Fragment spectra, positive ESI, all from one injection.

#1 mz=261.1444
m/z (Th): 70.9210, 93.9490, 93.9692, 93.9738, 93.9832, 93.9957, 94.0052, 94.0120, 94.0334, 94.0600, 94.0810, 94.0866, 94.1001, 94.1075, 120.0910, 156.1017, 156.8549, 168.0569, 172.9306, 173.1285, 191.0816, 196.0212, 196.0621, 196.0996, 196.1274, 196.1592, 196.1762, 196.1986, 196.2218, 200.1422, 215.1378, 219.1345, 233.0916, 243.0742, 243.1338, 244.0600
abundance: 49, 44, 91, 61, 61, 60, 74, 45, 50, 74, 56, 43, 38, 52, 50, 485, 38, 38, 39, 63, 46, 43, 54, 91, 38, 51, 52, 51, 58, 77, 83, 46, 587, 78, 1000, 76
label: -, -, -, -, -, -, -, -, -, -, -, -, -, -, -, C8H14NO2+, -, -, -, C8H17N2O2+ (C3H4O3 lost), C10H11N2O2+ (CH10O3 lost), -, -, -, -, -, -, -, -, -, C10H19N2O3+ (CH2O2 lost), -, -, -, C11H19N2O4+ (H2O lost), -
Call: C11H21N2O5+; most likely C11H20N2O5 as [M+H]+. No structure assigned. (p = 0.82). Retention time: 137 s.
Chance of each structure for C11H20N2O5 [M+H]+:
- pochonicine, CC(=O)NCC1C(O)C(O)C2C(O)CC(CO)N12, p=0.13
- something else, p=0.87

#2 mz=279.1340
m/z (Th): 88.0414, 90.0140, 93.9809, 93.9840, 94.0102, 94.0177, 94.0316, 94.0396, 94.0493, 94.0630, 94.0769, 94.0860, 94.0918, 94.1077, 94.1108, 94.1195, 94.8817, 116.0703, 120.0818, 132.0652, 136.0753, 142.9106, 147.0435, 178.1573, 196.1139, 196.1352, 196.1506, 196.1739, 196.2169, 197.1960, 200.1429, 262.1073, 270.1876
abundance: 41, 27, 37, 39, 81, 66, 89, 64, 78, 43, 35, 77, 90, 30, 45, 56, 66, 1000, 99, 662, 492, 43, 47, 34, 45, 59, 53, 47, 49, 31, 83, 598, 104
label: -, -, -, -, -, -, -, -, C2H8NO3+, -, -, -, -, -, -, -, -, C5H10NO2+, -, C5H10NO3+, C8H10NO+, -, C9H7O2+, -, -, -, -, -, -, -, -, C14H16NO4+ (NH3 lost), -
Call: Tentatively tyrosyl-proline, NC(Cc1ccc(O)cc1)C(=O)N1CCCC1C(=O)O or a related isomer (C14H18N2O4, [M+H]+). Class: Carboxylic acids and derivatives. (p = 0.64). Retention time: 169 s.
Chance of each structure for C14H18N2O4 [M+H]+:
- tyrosyl-proline, NC(Cc1ccc(O)cc1)C(=O)N1CCCC1C(=O)O, p=0.21
- something else, p=0.79

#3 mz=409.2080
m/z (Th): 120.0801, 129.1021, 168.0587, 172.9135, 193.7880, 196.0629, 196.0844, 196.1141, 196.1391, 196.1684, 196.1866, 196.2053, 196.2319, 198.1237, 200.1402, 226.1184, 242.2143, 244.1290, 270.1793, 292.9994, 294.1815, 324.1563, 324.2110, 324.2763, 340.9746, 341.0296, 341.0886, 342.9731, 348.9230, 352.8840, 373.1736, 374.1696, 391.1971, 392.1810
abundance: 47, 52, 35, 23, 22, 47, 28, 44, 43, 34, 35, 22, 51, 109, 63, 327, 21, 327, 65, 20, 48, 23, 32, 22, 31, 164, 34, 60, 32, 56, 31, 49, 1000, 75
label: C8H10N+, C6H13N2O+, -, -, -, -, -, -, -, -, -, -, -, C9H16N3O2+, -, C10H16N3O3+, -, C10H18N3O4+, -, -, -, -, -, -, -, -, -, -, -, -, -, C19H24N3O5+ (H2O + NH3 lost), C19H27N4O5+ (H2O lost), C19H26N3O6+ (NH3 lost)
Call: Tentative composition C19H29N4O6+. (p = 0.89). Retention time: 185 s.
Chance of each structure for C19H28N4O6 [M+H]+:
- Asp-Lys-Phe, NCCCCC(NC(=O)C(N)CC(=O)O)C(=O)NC(Cc1ccccc1)C(=O)O, p=0.10
- Lys-Asp-Phe, NCCCCC(N)C(=O)NC(CC(=O)O)C(=O)NC(Cc1ccccc1)C(=O)O, p=0.05
- something else, p=0.85

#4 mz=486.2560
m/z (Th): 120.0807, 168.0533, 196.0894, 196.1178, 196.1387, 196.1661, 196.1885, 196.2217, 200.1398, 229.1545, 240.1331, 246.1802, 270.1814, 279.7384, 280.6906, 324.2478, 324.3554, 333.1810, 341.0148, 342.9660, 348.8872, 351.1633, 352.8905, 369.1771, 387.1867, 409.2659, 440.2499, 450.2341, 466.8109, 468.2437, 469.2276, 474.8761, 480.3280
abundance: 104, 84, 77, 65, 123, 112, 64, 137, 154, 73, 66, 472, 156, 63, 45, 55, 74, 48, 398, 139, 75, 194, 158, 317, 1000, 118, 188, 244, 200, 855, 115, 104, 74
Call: Neutral losses: NH3 to 469.2276, H2O to 468.2437, 2 H2O to 450.2341, CH2O2 to 440.2499. Retention time: 191 s.

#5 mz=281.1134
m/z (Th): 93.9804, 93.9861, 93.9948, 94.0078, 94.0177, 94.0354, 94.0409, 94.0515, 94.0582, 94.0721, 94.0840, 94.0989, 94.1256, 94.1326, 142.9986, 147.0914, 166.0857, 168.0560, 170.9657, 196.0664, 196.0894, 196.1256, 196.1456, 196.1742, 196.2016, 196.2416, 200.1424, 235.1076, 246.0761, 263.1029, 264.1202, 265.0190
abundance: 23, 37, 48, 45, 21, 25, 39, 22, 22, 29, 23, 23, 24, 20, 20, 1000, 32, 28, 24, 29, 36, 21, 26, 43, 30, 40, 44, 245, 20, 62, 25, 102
label: -, -, -, -, -, -, -, -, -, -, -, -, -, -, -, C9H11N2+, -, -, -, -, -, -, -, -, -, -, -, C12H15N2O3+ (CH2O2 lost), -, C13H15N2O4+ (H2O lost), -, -
Call: C13H17N2O5+; most likely C13H16N2O5 as [M+H]+. No structure assigned. (p = 0.81). Retention time: 248 s.

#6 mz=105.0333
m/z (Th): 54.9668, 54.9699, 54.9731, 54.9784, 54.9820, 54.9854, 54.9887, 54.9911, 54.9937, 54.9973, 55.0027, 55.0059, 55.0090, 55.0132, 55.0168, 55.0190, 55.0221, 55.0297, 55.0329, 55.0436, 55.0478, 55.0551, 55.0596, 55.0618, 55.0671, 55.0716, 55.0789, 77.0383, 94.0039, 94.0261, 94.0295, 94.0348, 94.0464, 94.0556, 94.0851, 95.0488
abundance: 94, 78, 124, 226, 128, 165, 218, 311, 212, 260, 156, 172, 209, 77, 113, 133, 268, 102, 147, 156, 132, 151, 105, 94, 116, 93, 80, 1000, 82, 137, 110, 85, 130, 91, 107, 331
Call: Ion formula C7H5O+; adduct and structure open. Much of the strong signal is not assigned to this ion. Retention time: 292 s.

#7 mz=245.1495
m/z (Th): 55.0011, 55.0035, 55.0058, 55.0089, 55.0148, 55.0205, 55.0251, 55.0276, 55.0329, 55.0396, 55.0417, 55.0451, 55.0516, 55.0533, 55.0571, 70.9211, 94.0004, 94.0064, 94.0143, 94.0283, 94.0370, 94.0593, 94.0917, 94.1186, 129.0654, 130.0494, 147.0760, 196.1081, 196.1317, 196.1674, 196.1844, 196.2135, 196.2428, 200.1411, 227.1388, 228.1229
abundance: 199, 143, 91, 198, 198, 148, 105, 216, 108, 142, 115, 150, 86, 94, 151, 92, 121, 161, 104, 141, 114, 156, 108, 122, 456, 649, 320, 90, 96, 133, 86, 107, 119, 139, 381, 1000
label: -, -, -, -, -, -, -, -, -, -, -, -, -, C4H7+, -, -, -, -, -, C5H4NO+, -, -, -, -, C5H9N2O2+, C5H8NO3+, C5H11N2O3+ (C6H10O lost), -, -, -, -, -, -, -, C11H19N2O3+ (H2O lost), C11H18NO4+ (NH3 lost)
Call: C11H21N2O4+; most likely C11H20N2O4 as [M+H]+. No structure assigned. (p = 0.83). Retention time: 323 s.
Chance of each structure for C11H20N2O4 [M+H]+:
- hexanoylglutamine, CCCCCC(=O)NC(CCC(N)=O)C(=O)O, p=0.07
- isocaproylglutamine, CC(C)CCC(=O)NC(CCC(N)=O)C(=O)O, p=0.04
- NC(CCC(=O)NC1(CO)CCCC1)C(=O)O (in silico), p=0.03
- something else, p=0.86

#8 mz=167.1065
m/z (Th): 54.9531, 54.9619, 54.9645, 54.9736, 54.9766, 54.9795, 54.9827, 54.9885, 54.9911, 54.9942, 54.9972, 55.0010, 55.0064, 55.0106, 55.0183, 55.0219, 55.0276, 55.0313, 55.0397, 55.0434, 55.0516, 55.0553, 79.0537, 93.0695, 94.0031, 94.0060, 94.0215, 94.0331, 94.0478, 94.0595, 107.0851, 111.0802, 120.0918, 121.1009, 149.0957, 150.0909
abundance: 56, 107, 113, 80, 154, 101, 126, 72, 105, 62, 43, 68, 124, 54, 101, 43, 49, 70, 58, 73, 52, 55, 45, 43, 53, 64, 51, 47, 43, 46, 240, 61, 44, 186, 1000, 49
label: -, -, -, -, -, -, -, -, -, -, -, -, -, -, C3H3O+, -, -, -, -, -, -, -, C6H7+ (C4H8O2 lost), C7H9+ (C3H6O2 lost), -, -, -, -, -, -, C8H11+ (C2H4O2 lost), C7H11O+ (C3H4O lost), -, C9H13+ (CH2O2 lost), C10H13O+ (H2O lost), -
Call: C10H15O2+; most likely C10H14O2 as [M+H]+. No structure assigned. (p = 0.90). Retention time: 325 s.
Chance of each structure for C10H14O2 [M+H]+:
- Camphorquinone, CC12CCC(C(=O)C1=O)C2(C)C, p=0.31
- C=C(C)C1CC(=O)C2(C)OC2C1, p=0.08
- Perillic acid, C=C(C)C1CC=C(C(=O)O)CC1, p=0.08
- something else, p=0.53

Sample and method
Organism: Homo sapiens
Acquired on: LTQ Orbitrap
Sample metadata: method: positive ionization, DDA, LTQ Orbitrap; material: urine; treatment: blueberry (Vaccinium corymbosum) supplement; time: 48 h
Title: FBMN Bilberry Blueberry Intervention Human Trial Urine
